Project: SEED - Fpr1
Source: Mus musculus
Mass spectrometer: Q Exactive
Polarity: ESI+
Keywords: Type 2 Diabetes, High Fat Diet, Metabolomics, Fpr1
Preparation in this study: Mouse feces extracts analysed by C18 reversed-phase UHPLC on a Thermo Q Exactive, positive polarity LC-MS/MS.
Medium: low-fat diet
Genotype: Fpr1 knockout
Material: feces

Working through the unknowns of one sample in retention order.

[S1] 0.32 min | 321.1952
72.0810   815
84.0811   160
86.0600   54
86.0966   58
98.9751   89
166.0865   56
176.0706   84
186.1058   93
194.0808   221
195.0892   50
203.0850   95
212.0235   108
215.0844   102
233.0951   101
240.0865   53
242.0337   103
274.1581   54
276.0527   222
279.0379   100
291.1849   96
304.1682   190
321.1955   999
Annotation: Precursor loses NH3 to 304.1682, CH2O to 291.1849. Formula candidates: C21H25N2O+ (38% of fragment height). If right, neutral C21H24N2O, [M+H]+. Assuming C21H25N2O+: main product ions: 291.1849 C20H23N2+, 274.1581 C20H20N+, 233.0951 C17H13O+, 203.0850 C16H11+, 86.0966 C5H12N+, 86.0600 C4H8NO+, 84.0811 C5H10N+, 72.0810 C4H10N+. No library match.

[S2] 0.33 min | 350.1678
58.0656   46 "C3H8N+"
70.0656   212 "C4H8N+"
72.0811   80 "C4H10N+"
84.0445   81 "C4H6NO+"
84.0809   151 "C5H10N+"
97.0285   125 "C5H5O2+"
116.0706   238 "C5H10NO2+"
123.0554   67 "C6H7N2O+"
126.0548   158 "C6H8NO2+"
127.0869   269 "C6H11N2O+"
129.1021   55 "C6H13N2O+"
130.0866   73 "C6H12NO2+"
138.0552   292 "C7H8NO2+"
159.0586   351
168.0656   47 "C8H10NO3+ (C7H15N2NaO2 lost)"
186.0762   46 "C8H12NO4+ (C7H13N2NaO lost)"
204.0875   46 "C8H14NO5+ (C7H11N2Na lost)"
235.1078   39 "C12H15N2O3+ (C3H10NNaO2 lost)"
245.0333   46
321.0548   42
327.0071   42
350.1673   999 "C15H25N3NaO5+ precursor"
Annotation: Tentative composition C15H25N3NaO5+. This ion alone may not settle the call.

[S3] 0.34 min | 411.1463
70.0656   49
72.0811   98
84.0812   63
85.0284   62 "C4H5O2+"
118.0862   71
122.0711   316
126.0553   82
129.1025   74
136.0759   56
137.0458   66
138.0552   79
144.0661   55
163.0617   117
217.0686   999 "C7H14NaO6+ (C7H14O6 lost)"
237.1760   58
244.7699   62
275.0755   55 "C11H15O8+ (C3H13NaO4 lost)"
Annotation: Likely Methyl beta-galactoside, COC1OC(CO)C(O)C(O)C1O or a close isomer (C7H14O6, [2M+Na]+). This ion alone may not settle the call.

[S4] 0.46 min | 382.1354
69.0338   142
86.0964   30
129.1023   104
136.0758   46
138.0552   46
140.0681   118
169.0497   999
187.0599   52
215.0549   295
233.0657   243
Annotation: Formula candidates: C15H20N5O7+ (83% of fragment height). If right, neutral C15H19N5O7, [M+H]+. Assuming C15H20N5O7+: fragment formulas: 233.0657 C9H13O7+, 215.0549 C9H11O6+, 187.0599 C8H11O5+, 169.0497 C8H9O4+, 138.0552 C7H8NO2+, 136.0758 C8H10NO+, 129.1023 C6H13N2O+, 69.0338 C4H5O+. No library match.

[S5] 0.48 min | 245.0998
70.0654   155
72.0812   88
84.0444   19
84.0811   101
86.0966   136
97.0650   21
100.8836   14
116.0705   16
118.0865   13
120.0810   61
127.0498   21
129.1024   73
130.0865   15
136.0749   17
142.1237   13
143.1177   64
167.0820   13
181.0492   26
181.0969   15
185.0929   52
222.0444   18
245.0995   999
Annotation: Low-mass fragments fit 167.0820 C8H11N2O2+, 129.1024 C6H13N2O+, 127.0498 C5H7N2O2+, 120.0810 C8H10N+, 116.0705 C5H10NO2+, 86.0966 C5H12N+, 84.0811 C5H10N+, 84.0444 C4H6NO+, 72.0812 C4H10N+, 70.0654 C4H8N+. Often a marker: 120.0810 (phenylalanine immonium), 86.0966 (leucine or isoleucine immonium), 84.0811 (lysine or pipecolate immonium); isomers are possible. No confident formula. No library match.

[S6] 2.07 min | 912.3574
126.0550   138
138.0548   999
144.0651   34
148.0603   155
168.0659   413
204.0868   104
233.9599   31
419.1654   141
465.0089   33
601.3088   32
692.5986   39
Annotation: Low-mass fragments fit 168.0659 C8H10NO3+, 148.0603 C5H10NO4+, 138.0548 C7H8NO2+, 126.0550 C6H8NO2+. No confident formula. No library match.

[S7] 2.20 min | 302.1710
72.0807   247 "C4H10N+"
84.0809   72 "C5H10N+"
86.0963   389 "C5H12N+"
90.0548   344 "C3H8NO2+"
97.9540   63
129.1020   105 "C6H13N2O+ (C7H11NO4 lost)"
132.0766   630 "C4H10N3O2+ (C9H14O3 lost)"
132.1022   78 "C6H14NO2+ (C7H10N2O3 lost)"
143.1178   110 "C7H15N2O+ (C6H9NO4 lost)"
256.8806   91
302.1708   999 "C13H24N3O5+ precursor"
Annotation: Tentative composition C13H24N3O5+. This spectrum alone may not be enough to confirm it.
Possible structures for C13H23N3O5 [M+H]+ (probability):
  0.28 Pro-Val-Ser, CC(C)C(NC(=O)C1CCCN1)C(=O)NC(CO)C(=O)O
  0.72 something else

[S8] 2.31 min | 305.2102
72.0810   773
81.0700   95 "C6H9+"
86.0966   88
93.0701   83 "C7H9+"
95.0855   238 "C7H11+"
107.0857   88 "C8H11+ (C11H18O3 lost)"
133.1011   92 "C10H13+ (C9H16O3 lost)"
145.1015   195 "C11H13+ (C8H16O3 lost)"
159.1177   186 "C12H15+ (C7H14O3 lost)"
171.1166   115 "C13H15+ (C6H14O3 lost)"
180.1022   199
188.0706   602
189.0735   195
195.1173   110
205.0976   459
211.1480   78 "C16H19+ (C3H10O3 lost)"
225.1638   200 "C17H21+ (C2H8O3 lost)"
241.1948   197 "C18H25+ (CH2O2 + H2O lost)"
251.1793   313 "C19H23+ (3 H2O lost)"
269.1895   999 "C19H25O+ (2 H2O lost)"
287.2002   699 "C19H27O2+ (H2O lost)"
305.2111   340 "C19H29O3+ precursor"
Annotation: Tentative composition C19H29O3+.
Possible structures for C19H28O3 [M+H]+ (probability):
  0.25 11-Ketoandrosterone, CC12CC(=O)C3C(CCC4CC(O)CCC43C)C1CCC2=O
  0.06 3-Hydroxyandrostane-6,17-dione, CC12CCC3C(CC(=O)C4CC(O)CCC43C)C1CCC2=O
  0.06 CC12CCC34OCC35CCC(O)CC5CCC4C1CCC2=O
  0.63 something else

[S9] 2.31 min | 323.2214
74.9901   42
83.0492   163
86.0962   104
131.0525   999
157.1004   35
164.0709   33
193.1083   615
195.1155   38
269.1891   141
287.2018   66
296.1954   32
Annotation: Precursor loses 3 H2O to 269.1891. Low-mass fragments fit 86.0962 C5H12N+, 83.0492 C5H7O+. No confident formula. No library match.

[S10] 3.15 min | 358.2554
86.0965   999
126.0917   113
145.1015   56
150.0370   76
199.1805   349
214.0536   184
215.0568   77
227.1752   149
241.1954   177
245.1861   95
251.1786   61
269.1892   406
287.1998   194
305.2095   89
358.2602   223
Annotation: Low-mass fragments fit 145.1015 C11H13+, 126.0917 C7H12NO+, 86.0965 C5H12N+. Often a marker: 86.0965 (leucine or isoleucine immonium); isomers are possible. No confident formula. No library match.

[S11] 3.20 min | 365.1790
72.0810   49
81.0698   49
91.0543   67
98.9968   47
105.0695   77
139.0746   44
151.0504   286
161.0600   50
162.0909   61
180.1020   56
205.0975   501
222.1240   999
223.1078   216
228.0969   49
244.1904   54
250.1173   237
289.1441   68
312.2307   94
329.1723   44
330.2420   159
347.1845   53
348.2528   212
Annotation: Low-mass fragments fit 105.0695 C8H9+, 91.0543 C7H7+. No confident formula. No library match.

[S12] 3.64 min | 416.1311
58.0656   35 "C3H8N+"
72.0811   82 "C4H10N+"
73.0109   109 "C3H5S+"
95.0854   25 "C7H11+"
100.0215   29 "C4H6NS+"
126.0373   296 "C6H8NS+"
126.0914   24
154.0322   425 "C7H8NOS+"
154.0691   222 "C8H12NS+"
156.0845   609 "C8H14NS+"
170.0277   24 "C7H8NO2S+"
172.0428   429 "C7H10NO2S+"
172.0790   343 "C8H14NOS+"
199.0537   414
200.0749   67 "C9H14NO2S+"
207.1125   27 "C11H15N2O2+"
217.0644   169
253.1003   531 "C12H17N2O2S+ (C5H9NO3S lost)"
271.1112   568 "C12H19N2O3S+ (C5H7NO2S lost)"
299.1062   28 "C13H19N2O4S+ (C4H7NOS lost)"
398.1205   293 "C17H24N3O4S2+ (H2O lost)"
416.1314   999 "C17H26N3O5S2+ precursor"
Annotation: Tentative composition C17H26N3O5S2+.

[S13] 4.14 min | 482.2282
55.9934   41
81.0698   46 "C6H9+"
95.0853   66 "C7H11+"
121.1020   65 "C9H13+"
135.0681   76
156.8101   53
159.1177   84 "C12H15+"
180.1028   50 "C10H14NO2+"
271.1432   74 "C16H19N2O2+"
279.1555   57 "C11H23N2O6+"
299.1371   57
329.1487   73 "C18H21N2O4+ (C8H11NO2 lost)"
330.1582   221 "C18H22N2O4+•"
331.1649   248 "C18H23N2O4+ (C8H9NO2 lost)"
358.1526   776 "C19H22N2O5+•"
359.1603   999 "C19H23N2O5+ (C7H9NO lost)"
482.2284   232 "C26H32N3O6+ precursor"
Annotation: Likely formula C26H31N3O6 ([M+H]+, ion C26H32N3O6+). A better scan would help confirm this.

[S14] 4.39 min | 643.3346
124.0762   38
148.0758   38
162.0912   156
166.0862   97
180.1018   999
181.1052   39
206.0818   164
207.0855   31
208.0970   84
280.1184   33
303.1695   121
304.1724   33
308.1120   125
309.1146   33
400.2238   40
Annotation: Formula candidates: C36H48N2NaO7+ (94% of fragment height). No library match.

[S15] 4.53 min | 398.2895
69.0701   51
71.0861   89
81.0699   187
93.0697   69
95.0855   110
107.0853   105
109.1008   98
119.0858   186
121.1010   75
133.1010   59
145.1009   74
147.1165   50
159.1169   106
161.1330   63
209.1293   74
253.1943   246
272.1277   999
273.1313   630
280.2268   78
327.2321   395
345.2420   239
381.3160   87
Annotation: Low-mass fragments fit 161.1330 C12H17+, 159.1169 C12H15+, 147.1165 C11H15+, 145.1009 C11H13+, 133.1010 C10H13+, 121.1010 C9H13+, 119.0858 C9H11+, 109.1008 C8H13+, 107.0853 C8H11+, 95.0855 C7H11+, 93.0697 C7H9+, 81.0699 C6H9+, 71.0861 C5H11+, 69.0701 C5H9+. No confident formula. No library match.

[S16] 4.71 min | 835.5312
95.0855   47 "C7H11+"
133.1011   49 "C10H13+"
135.1170   38
145.1014   39
147.1170   41 "C11H15+"
159.1168   67 "C12H15+"
353.2478   53 "C24H33O2+"
355.2626   262 "C24H35O2+"
356.2668   93
373.2738   136 "C24H37O3+"
374.2776   56
427.2468   87
429.2613   999 "C24H38NaO5+"
430.2664   105
447.2420   49
Annotation: Tentative composition C48H76NaO10+. Likely class: Steroids and steroid derivatives.

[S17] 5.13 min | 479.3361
75.0265   400
81.0700   75 "C6H9+"
92.0529   125
99.0809   34
105.0695   32
109.1014   42 "C8H13+"
123.1164   66 "C9H15+"
149.0961   999 "C10H13O+"
173.0966   41 "C12H13O+"
189.1272   188 "C13H17O+"
195.0655   48 "C10H11O4+"
203.1426   37
223.0958   55 "C12H15O4+"
237.1132   44
245.0180   41
251.1270   30
461.3247   441 "C28H45O5+ (H2O lost)"
462.3273   47
479.3360   149 "C28H47O6+ precursor"
Annotation: Tentative composition C28H47O6+.

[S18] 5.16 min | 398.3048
81.0700   576 "C6H9+"
95.0853   215 "C7H11+"
101.0599   70 "C5H9O2+"
107.0854   128 "C8H11+"
119.0854   134 "C9H11+"
121.1010   180 "C9H13+"
133.1008   143 "C10H13+"
135.1164   208 "C10H15+"
145.1016   116 "C11H13+"
147.1168   112 "C11H15+"
149.1324   181 "C11H17+"
159.1169   144 "C12H15+"
161.0959   126 "C11H13O+"
161.1319   237 "C12H17+"
175.1476   127 "C13H19+"
189.1637   172 "C14H21+"
203.1796   145 "C15H23+ (C11H17NO2 lost)"
215.1803   197 "C16H23+ (C10H17NO2 lost)"
243.2102   110 "C18H27+ (C8H13NO2 lost)"
339.2692   230 "C24H35O+ (C2H5NO lost)"
357.2790   999 "C24H37O2+ (C2H3N lost)"
358.2819   139
Annotation: Tentative composition C26H40NO2+.
Possible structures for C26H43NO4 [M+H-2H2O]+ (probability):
  0.10 CC(=O)NC1CC2CC(O)CCC2(C)C2CCC3(C)C(C(C)CCC(=O)O)CCC3C12
  0.07 CC(=O)NC1CCC2(C)C(C1)CC(O)C1C2CCC2(C)C(C(C)CCC(=O)O)CCC12 (in silico)
  0.83 something else

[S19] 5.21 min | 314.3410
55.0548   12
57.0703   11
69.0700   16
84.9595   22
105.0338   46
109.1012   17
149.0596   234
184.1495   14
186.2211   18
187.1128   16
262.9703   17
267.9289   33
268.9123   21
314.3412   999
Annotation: Low-mass fragments fit 109.1012 C8H13+, 69.0700 C5H9+, 55.0548 C4H7+. No confident formula. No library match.

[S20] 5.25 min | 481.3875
75.0263   38
81.0700   95 "C6H9+"
95.0854   170 "C7H11+"
105.0698   52 "C8H9+"
109.1009   168 "C8H13+"
123.1163   51 "C9H15+"
149.0959   999 "C10H13O+"
150.0995   93
175.1113   99 "C12H15O+"
189.1269   686 "C13H17O+"
201.1260   39
203.0524   329
203.1426   52 "C14H19O+"
238.1013   39
301.2147   52
360.4061   46
409.3480   90 "C29H45O+ (H8O4 lost)"
427.3580   88 "C29H47O2+ (3 H2O lost)"
Annotation: Tentative composition C29H53O5+.

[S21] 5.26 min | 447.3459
93.0702   35
95.0853   32
109.1013   45 "C8H13+"
133.0647   999 "C9H9O+"
151.0755   39
279.1237   30
297.1320   269
429.3004   100
Annotation: Tentative composition C28H47O4+. A better scan would help confirm this.

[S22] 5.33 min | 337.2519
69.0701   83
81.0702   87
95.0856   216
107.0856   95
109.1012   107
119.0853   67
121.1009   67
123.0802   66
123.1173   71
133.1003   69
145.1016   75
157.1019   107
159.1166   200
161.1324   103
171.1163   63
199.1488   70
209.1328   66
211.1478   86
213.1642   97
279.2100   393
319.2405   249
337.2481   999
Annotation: Precursor loses H2O to 319.2405. Low-mass fragments fit 171.1163 C13H15+, 161.1324 C12H17+, 159.1166 C12H15+, 145.1016 C11H13+, 123.1173 C9H15+, 123.0802 C8H11O+, 121.1009 C9H13+, 119.0853 C9H11+, 109.1012 C8H13+, 107.0856 C8H11+, 95.0856 C7H11+, 81.0702 C6H9+, 69.0701 C5H9+. No confident formula. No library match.
